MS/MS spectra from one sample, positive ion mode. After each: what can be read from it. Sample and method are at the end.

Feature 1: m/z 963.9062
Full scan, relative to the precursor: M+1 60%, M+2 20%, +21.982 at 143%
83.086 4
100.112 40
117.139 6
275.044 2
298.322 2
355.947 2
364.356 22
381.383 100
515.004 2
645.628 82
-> Fragments with one fitting formula: 117.139 C6H17N2+, 100.112 C6H14N+. It comes off at 24.6 min.

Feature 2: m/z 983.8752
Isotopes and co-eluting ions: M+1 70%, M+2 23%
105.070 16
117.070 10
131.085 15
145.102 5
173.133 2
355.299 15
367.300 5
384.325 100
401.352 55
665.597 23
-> Fragments with one fitting formula: 131.085 C10H11+, 117.070 C9H9+, 105.070 C8H9+. It comes off at 24.6 min.

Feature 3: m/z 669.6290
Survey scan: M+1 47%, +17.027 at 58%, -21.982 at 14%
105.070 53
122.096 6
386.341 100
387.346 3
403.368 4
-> Ion formula probably C44H81N2O2+. It comes off at 24.5 min.

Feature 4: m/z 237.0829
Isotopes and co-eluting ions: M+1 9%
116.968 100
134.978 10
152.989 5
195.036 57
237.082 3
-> Reads as calcium adduct ion (CaC8H21O3S+). It comes off at 24.8 min.

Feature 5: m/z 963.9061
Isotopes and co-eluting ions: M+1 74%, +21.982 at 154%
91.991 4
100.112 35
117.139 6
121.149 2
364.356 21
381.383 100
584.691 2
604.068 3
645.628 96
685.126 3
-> Fragments with one fitting formula: 117.139 C6H17N2+, 100.112 C6H14N+. It comes off at 24.7 min.

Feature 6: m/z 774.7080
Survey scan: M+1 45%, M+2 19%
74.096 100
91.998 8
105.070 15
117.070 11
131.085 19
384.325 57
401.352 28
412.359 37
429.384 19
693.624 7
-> Fragments with one fitting formula: 131.085 C10H11+, 105.070 C8H9+, 74.096 C4H12N+. It comes off at 24.6 min.

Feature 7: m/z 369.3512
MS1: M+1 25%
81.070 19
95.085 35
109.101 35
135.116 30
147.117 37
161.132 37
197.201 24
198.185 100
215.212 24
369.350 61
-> Ion formula C27H45+; adduct and structure open. Likely class: Steroids and steroid derivatives. It comes off at 24.6 min.
Chance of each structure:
  Cholesterol, CC(C)CCCC(C)C1CCC2C3CC=C4CC(O)CCC4(C)C3CCC12C as [M+H-H2O]+, p=0.29
  5-beta-cholestan-3-beta,6-beta-diol, CC(C)CCCC(C)C1CCC2C3CC(O)C4CC(O)CCC4(C)C3CCC12C as [M+H-2H2O]+, p=0.10
  CC(C)CCCC(C)C1CCC2C3CCC4CC(O)CC(O)C4(C)C3CCC12C as [M+H-2H2O]+, p=0.05
  5beta-cholestane-3alpha,7alpha-diol, CC(C)CCCC(C)C1CCC2C3C(O)CC4CC(O)CCC4(C)C3CCC12C as [M+H-2H2O]+, p=0.04
  5alpha-Hydroxycholesterol, CC(C)CCCC(C)C1CCC2C3CCC4(O)CC(O)CCC4(C)C3CCC12C as [M+H-2H2O]+, p=0.03
  not listed, p=0.49

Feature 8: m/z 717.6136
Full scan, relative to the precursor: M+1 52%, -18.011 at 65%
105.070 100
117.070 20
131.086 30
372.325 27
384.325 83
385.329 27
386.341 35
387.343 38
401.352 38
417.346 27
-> Fragments with one fitting formula: 131.086 C10H11+, 117.070 C9H9+, 105.070 C8H9+. It comes off at 24.7 min.

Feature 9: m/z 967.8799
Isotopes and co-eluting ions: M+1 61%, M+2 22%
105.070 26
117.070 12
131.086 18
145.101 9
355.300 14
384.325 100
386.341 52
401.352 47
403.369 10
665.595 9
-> Fragments with one fitting formula: 131.086 C10H11+, 117.070 C9H9+, 105.070 C8H9+. It comes off at 24.7 min.

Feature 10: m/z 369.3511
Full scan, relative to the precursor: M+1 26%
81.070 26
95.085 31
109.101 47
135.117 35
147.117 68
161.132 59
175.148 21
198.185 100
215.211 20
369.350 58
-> Ion formula C27H45+; adduct and structure open. Likely class: Steroids and steroid derivatives. It comes off at 24.8 min.
Chance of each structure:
  Cholesterol, CC(C)CCCC(C)C1CCC2C3CC=C4CC(O)CCC4(C)C3CCC12C as [M+H-H2O]+, p=0.29
  5-beta-cholestan-3-beta,6-beta-diol, CC(C)CCCC(C)C1CCC2C3CC(O)C4CC(O)CCC4(C)C3CCC12C as [M+H-2H2O]+, p=0.10
  CC(C)CCCC(C)C1CCC2C3CCC4CC(O)CC(O)C4(C)C3CCC12C as [M+H-2H2O]+, p=0.05
  5beta-cholestane-3alpha,7alpha-diol, CC(C)CCCC(C)C1CCC2C3C(O)CC4CC(O)CCC4(C)C3CCC12C as [M+H-2H2O]+, p=0.04
  5alpha-Hydroxycholesterol, CC(C)CCCC(C)C1CCC2C3CCC4(O)CC(O)CCC4(C)C3CCC12C as [M+H-2H2O]+, p=0.03
  not listed, p=0.49

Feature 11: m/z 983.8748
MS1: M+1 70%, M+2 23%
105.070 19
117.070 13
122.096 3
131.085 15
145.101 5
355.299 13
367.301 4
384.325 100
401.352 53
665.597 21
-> Fragments with one fitting formula: 131.085 C10H11+, 117.070 C9H9+, 105.070 C8H9+. It comes off at 24.7 min.

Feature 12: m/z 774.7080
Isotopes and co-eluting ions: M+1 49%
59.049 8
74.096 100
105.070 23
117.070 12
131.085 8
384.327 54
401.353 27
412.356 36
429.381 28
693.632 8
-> Fragments with one fitting formula: 117.070 C9H9+, 105.070 C8H9+, 74.096 C4H12N+. It comes off at 24.7 min.

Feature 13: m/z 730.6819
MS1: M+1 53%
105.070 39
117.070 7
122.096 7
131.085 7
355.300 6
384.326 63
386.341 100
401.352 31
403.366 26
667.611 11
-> Fragments with one fitting formula: 122.096 C8H12N+, 117.070 C9H9+, 105.070 C8H9+. Ranked ion formulas (unconfirmed): C46H88N3O3+ 0.18. It comes off at 24.7 min.

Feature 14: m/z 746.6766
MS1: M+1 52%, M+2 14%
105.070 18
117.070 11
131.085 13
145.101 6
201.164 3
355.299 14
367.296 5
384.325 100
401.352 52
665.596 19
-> Fragments with one fitting formula: 131.085 C10H11+, 117.070 C9H9+, 105.070 C8H9+. Ranked ion formulas (unconfirmed): C46H88N3O4+ 0.34. It comes off at 24.7 min.

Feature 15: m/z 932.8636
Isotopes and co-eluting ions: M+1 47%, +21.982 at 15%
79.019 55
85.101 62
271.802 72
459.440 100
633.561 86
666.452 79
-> Ion formula probably C59H114NO6+. It comes off at 24.7 min.

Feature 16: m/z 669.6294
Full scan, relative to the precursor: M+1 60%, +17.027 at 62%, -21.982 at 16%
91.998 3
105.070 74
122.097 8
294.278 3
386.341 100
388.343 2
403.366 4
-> Tentatively CCCCCCCCCCCCCCCCCC(=O)NCc1cccc(CNC(=O)CCCCCCCCCCCCCCCCC)c1 or a related isomer (C44H80N2O2, [M+H]+). It comes off at 24.7 min.
Chance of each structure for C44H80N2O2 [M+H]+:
  CCCCCCCCCCCCCCCCCC(=O)NCc1cccc(CNC(=O)CCCCCCCCCCCCCCCCC)c1, p=0.62
  not listed, p=0.38

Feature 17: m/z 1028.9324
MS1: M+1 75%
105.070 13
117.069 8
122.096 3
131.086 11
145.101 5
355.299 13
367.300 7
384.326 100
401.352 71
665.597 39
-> Fragments with one fitting formula: 131.086 C10H11+, 117.069 C9H9+, 105.070 C8H9+. It comes off at 24.8 min.

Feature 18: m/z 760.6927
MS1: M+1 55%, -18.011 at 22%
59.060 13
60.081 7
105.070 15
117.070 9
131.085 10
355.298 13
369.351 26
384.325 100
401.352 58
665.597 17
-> Fragments with one fitting formula: 131.085 C10H11+, 105.070 C8H9+, 59.060 C2H7N2+. It comes off at 24.7 min.

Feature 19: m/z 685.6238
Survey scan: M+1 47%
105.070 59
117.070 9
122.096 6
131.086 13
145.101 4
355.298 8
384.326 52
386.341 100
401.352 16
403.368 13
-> Ion formula probably C44H81N2O3+. It comes off at 24.8 min.
Chance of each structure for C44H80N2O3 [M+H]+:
  CCCCCCCCCCCCCCCCCC(=O)NCc1cccc(CNC(=O)CCCCCCCCCCC(O)CCCCCC)c1, p=0.15
  CCCCCCCCCCCCCCCCCC(=O)NCc1ccc(CNC(=O)CCCCCCCCCCC(O)CCCCCC)cc1 (in silico), p=0.04
  not listed, p=0.81

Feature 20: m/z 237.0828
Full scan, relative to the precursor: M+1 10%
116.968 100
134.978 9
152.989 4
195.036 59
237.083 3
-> Reads as calcium adduct ion (CaC8H21O3S+). It comes off at 24.5 min.

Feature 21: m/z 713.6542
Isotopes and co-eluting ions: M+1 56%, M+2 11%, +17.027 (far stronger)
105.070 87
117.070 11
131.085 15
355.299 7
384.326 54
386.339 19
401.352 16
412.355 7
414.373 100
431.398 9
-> Fragments with one fitting formula: 131.085 C10H11+, 117.070 C9H9+, 105.070 C8H9+. Ranked ion formulas (unconfirmed): C46H85N2O3+ 0.72. The first would be C46H84N2O3 as [M+H]+. It comes off at 24.7 min.

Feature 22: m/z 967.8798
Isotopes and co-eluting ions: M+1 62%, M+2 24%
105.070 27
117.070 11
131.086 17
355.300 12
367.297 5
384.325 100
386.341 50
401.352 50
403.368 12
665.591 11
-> Fragments with one fitting formula: 131.086 C10H11+, 117.070 C9H9+, 105.070 C8H9+. It comes off at 24.6 min.

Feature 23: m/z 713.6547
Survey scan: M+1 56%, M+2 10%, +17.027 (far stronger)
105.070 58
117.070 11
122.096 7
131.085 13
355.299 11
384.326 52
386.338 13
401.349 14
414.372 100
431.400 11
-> Fragments with one fitting formula: 131.085 C10H11+, 117.070 C9H9+, 105.070 C8H9+. Ranked ion formulas (unconfirmed): C46H85N2O3+ 0.75. The first would be C46H84N2O3 as [M+H]+. It comes off at 24.6 min.

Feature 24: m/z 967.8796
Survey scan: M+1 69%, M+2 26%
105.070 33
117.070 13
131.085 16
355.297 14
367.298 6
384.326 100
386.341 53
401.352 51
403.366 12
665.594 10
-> Fragments with one fitting formula: 131.085 C10H11+, 117.070 C9H9+, 105.070 C8H9+. It comes off at 24.8 min.

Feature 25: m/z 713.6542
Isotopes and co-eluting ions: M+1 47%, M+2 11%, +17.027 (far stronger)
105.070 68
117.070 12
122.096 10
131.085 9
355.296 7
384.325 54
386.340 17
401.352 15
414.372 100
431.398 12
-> Fragments with one fitting formula: 122.096 C8H12N+, 117.070 C9H9+, 105.070 C8H9+. Ranked ion formulas (unconfirmed): C46H85N2O3+ 0.76. The first would be C46H84N2O3 as [M+H]+. It comes off at 24.5 min.

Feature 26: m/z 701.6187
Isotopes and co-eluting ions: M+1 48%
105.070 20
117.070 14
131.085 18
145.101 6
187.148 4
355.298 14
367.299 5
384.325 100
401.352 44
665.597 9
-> Tentatively CCCCCCC(O)CCCCCCCCCCC(=O)NCc1cccc(CNC(=O)CCCCCCCCCCC(O)CCCCCC)c1 or a related isomer (C44H80N2O4, [M+H]+). Likely class: Fatty Acyls. It comes off at 24.7 min.
Chance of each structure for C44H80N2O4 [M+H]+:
  CCCCCCC(O)CCCCCCCCCCC(=O)NCc1cccc(CNC(=O)CCCCCCCCCCC(O)CCCCCC)c1, p=0.54
  not listed, p=0.46

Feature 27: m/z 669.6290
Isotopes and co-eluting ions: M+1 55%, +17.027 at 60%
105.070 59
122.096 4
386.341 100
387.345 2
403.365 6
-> Tentatively CCCCCCCCCCCCCCCCCC(=O)NCc1cccc(CNC(=O)CCCCCCCCCCCCCCCCC)c1 or a related isomer (C44H80N2O2, [M+H]+). It comes off at 24.8 min.
Chance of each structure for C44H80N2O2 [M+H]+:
  CCCCCCCCCCCCCCCCCC(=O)NCc1cccc(CNC(=O)CCCCCCCCCCCCCCCCC)c1, p=0.62
  not listed, p=0.38

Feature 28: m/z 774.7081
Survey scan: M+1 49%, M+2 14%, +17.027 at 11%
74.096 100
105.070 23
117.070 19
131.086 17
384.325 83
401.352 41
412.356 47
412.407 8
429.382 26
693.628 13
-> Fragments with one fitting formula: 117.070 C9H9+, 105.070 C8H9+, 74.096 C4H12N+. It comes off at 24.8 min.

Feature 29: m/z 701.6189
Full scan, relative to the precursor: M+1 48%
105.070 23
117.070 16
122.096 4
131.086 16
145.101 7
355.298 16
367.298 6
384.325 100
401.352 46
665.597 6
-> Tentatively CCCCCCC(O)CCCCCCCCCCC(=O)NCc1cccc(CNC(=O)CCCCCCCCCCC(O)CCCCCC)c1 or a related isomer (C44H80N2O4, [M+H]+). Likely class: Fatty Acyls. It comes off at 24.6 min.
Chance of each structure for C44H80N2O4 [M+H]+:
  CCCCCCC(O)CCCCCCCCCCC(=O)NCc1cccc(CNC(=O)CCCCCCCCCCC(O)CCCCCC)c1, p=0.54
  not listed, p=0.46

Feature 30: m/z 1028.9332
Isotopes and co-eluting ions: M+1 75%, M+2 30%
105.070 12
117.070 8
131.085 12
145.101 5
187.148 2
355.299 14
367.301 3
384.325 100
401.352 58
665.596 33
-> Fragments with one fitting formula: 131.085 C10H11+, 117.070 C9H9+, 105.070 C8H9+. It comes off at 24.7 min.

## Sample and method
Species: Homo sapiens
MS platform: Thermo Q Exactive Orbitrap
Strain: A549
Time: 24 hours
Material: lung cancer cells
Genotype: wild type
Method: reversed phase C30, positive mode
Treatment: 13C3 serine tracer
Data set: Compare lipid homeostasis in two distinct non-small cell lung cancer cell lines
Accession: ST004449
